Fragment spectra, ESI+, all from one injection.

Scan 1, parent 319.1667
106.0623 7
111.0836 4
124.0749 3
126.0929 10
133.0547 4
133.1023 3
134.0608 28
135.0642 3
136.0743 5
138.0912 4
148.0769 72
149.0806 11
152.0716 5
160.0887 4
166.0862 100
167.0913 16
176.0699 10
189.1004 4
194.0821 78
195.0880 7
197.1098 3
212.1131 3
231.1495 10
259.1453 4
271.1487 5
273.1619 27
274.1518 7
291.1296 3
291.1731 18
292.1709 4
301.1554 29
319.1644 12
Precursor loses H2O to 301.1554, CH2O2 to 273.1619. Assigned ions: 301.1554 C17H21N2O3+, 194.0821 C10H12NO3+, 166.0862 C9H12NO2+, 134.0608 C8H8NO+. C17H23N2O4+; most likely C17H22N2O4 as [M+H]+. No structure assigned. Confidence 0.90. Eluted at 165 s.

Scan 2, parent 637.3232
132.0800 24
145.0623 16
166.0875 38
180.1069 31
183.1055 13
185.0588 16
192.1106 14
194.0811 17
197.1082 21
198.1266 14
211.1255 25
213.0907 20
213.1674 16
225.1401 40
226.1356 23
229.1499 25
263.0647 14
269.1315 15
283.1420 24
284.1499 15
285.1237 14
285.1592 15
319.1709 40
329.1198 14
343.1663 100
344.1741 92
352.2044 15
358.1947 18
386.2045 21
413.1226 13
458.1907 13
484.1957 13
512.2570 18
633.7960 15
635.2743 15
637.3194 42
C34H45N4O8+; most likely C17H22N2O4 as [2M+H]+. No structure assigned. This ion alone may not settle the call. Confidence 0.81. Eluted at 165 s.

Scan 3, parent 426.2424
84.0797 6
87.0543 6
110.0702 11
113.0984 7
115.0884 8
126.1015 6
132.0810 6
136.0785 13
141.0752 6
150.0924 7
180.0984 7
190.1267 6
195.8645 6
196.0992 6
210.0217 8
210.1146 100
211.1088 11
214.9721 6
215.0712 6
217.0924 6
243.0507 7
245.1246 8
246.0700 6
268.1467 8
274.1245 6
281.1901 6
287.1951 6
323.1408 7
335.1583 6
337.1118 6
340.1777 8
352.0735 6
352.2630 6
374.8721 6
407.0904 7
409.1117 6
Fragments with one fitting formula: 132.0810 C9H10N+, 87.0543 C3H7N2O+, 84.0797 C5H10N+. Tentative formulas, best first: C21H36N3O4S+ (62% of fragment height). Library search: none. Eluted at 166 s.

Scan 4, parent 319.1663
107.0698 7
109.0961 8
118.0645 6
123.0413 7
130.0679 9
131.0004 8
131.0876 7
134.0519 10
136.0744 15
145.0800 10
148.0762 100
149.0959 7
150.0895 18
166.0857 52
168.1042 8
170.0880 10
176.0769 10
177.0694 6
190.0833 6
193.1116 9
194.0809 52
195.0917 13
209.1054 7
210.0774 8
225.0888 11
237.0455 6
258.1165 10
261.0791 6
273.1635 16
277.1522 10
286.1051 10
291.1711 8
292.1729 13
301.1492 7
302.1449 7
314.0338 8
Assigned ions: 291.1711 C16H23N2O3+, 194.0809 C10H12NO3+, 166.0857 C9H12NO2+, 149.0959 C10H13O+, 148.0762 C9H10NO+, 107.0698 C4H11O3+. C17H23N2O4+; most likely C17H22N2O4 as [M+H]+. No structure assigned. Confidence 0.80. Eluted at 167 s.
Chance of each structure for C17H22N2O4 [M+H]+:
15% CCc1c(Cc2[nH]c(C(=O)O)c(C)c2CC)[nH]c(C(=O)O)c1C
85% something else

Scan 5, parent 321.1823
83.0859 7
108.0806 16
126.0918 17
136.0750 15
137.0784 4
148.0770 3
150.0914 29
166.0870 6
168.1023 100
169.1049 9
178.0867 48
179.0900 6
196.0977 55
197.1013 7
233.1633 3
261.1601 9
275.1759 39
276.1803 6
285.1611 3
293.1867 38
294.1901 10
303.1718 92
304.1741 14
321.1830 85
Precursor loses H2O to 303.1718, CO to 293.1867, CH2O2 to 275.1759. C17H25N2O4+; most likely C17H24N2O4 as [M+H]+. No structure assigned. Confidence 0.90. Eluted at 169 s.

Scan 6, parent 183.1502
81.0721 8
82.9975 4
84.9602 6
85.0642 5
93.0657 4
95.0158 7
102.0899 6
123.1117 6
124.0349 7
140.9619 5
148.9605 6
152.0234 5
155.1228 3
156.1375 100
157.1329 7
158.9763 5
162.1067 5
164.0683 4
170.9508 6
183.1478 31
C10H19N2O+; most likely C10H18N2O as [M+H]+. No structure assigned. This scan alone may not settle the call. Confidence 0.91. Eluted at 169 s.

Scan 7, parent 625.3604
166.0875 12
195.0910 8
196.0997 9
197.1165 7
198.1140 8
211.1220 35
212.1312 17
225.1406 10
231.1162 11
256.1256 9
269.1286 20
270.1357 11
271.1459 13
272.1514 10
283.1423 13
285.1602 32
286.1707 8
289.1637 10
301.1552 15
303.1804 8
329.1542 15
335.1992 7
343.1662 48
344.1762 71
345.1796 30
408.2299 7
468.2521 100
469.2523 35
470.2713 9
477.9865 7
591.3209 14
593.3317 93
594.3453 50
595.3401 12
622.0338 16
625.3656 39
Precursor loses CH4O to 593.3317. C34H49N4O7+; most likely C34H48N4O7 as [M+H]+. No structure assigned. This scan alone may not settle the call. Confidence 0.86. Eluted at 171 s.

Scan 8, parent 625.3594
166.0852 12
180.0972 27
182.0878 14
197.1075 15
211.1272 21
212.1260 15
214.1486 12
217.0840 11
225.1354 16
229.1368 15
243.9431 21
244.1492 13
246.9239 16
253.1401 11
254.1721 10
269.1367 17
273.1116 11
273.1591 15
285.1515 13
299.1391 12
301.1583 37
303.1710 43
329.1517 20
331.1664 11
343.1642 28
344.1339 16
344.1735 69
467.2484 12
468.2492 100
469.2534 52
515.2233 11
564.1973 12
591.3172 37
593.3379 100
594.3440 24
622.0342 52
C34H49N4O7+; most likely C34H48N4O7 as [M+H]+. No structure assigned. This scan alone may not settle the call. Confidence 0.86. Eluted at 174 s.

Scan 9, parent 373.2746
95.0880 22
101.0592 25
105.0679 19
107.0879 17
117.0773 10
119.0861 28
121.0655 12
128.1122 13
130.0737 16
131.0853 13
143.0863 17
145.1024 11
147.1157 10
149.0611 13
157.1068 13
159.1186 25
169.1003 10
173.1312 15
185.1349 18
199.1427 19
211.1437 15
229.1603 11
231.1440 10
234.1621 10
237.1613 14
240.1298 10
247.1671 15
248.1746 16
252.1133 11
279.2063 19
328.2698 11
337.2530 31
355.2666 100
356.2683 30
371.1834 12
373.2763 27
Precursor loses 2 H2O to 337.2530. Fragments: 337.2530 C24H33O+, 119.0861 C9H11+. Composition C24H37O3+; not identified further. Eluted at 175 s.

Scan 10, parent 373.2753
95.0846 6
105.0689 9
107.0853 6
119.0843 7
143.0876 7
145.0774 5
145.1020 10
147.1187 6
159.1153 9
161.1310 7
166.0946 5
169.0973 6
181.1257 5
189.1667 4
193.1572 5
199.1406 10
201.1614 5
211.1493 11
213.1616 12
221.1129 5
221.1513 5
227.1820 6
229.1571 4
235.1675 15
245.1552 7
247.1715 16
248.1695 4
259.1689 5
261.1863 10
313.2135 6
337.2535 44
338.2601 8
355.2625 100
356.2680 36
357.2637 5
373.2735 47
Precursor loses H2O to 355.2625, 2 H2O to 337.2535. Composition C24H37O3+; not identified further. This scan alone may not settle the call. Confidence 0.95. Eluted at 176 s.

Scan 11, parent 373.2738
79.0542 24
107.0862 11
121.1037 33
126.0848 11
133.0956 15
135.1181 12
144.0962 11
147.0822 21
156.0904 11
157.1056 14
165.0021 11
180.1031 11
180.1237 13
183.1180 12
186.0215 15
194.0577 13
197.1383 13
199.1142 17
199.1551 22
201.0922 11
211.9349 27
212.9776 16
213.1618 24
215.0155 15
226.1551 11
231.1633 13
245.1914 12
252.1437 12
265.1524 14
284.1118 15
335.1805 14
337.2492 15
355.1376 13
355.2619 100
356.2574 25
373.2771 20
Precursor loses H2O to 355.2619. Fragment formulas: 355.2619 C24H35O2+, 79.0542 C6H7+. Composition C24H37O3+; not identified further. Some main peaks are unassigned, so the spectrum may be mixed. Eluted at 178 s.

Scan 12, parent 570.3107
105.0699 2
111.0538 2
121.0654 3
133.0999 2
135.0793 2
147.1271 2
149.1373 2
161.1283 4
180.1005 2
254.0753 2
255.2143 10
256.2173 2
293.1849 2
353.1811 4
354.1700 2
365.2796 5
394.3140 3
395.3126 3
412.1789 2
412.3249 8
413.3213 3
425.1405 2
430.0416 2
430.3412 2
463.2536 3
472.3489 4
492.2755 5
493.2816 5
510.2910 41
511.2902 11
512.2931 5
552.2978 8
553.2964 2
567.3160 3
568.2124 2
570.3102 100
Precursor loses H2O to 552.2978, C2H4O2 to 510.2910. Tentative composition C29H48NO8S+. This scan alone may not settle the call. Confidence 0.84. Eluted at 179 s.

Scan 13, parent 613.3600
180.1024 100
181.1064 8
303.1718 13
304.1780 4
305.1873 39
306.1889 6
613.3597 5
Main product ions: 305.1873 C17H25N2O3+, 303.1718 C17H23N2O3+, 180.1024 C10H14NO2+. Tentative composition C33H49N4O7+. Class: Tetrapyrroles and derivatives. Confidence 0.70. Eluted at 182 s.

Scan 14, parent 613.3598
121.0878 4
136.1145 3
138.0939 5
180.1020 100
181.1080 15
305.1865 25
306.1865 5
Tentative composition C33H49N4O7+. Class: Tetrapyrroles and derivatives. Confidence 0.70. Eluted at 185 s.

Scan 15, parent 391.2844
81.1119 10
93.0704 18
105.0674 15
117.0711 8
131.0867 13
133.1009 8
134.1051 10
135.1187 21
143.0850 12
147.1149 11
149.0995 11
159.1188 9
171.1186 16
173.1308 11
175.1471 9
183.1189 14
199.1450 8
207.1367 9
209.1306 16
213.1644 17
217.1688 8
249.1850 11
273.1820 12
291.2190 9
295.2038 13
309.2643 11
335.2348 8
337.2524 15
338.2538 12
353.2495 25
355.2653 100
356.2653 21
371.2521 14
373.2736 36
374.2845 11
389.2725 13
Precursor loses H2O to 373.2736, 3 H2O to 337.2524. Main product ions: 373.2736 C24H37O3+, 337.2524 C24H33O+, 213.1644 C16H21+, 93.0704 C7H9+. Composition C24H39O4+; not identified further. Eluted at 186 s.

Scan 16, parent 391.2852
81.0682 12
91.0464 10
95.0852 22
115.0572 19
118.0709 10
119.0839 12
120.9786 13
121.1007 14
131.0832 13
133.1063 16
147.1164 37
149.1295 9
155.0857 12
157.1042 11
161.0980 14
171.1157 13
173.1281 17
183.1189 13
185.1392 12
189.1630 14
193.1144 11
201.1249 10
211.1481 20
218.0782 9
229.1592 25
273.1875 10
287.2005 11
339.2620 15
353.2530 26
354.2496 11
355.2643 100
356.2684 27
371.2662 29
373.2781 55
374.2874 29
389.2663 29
Precursor loses 2 H2O to 355.2643. Composition C24H39O4+; not identified further. Eluted at 186 s.
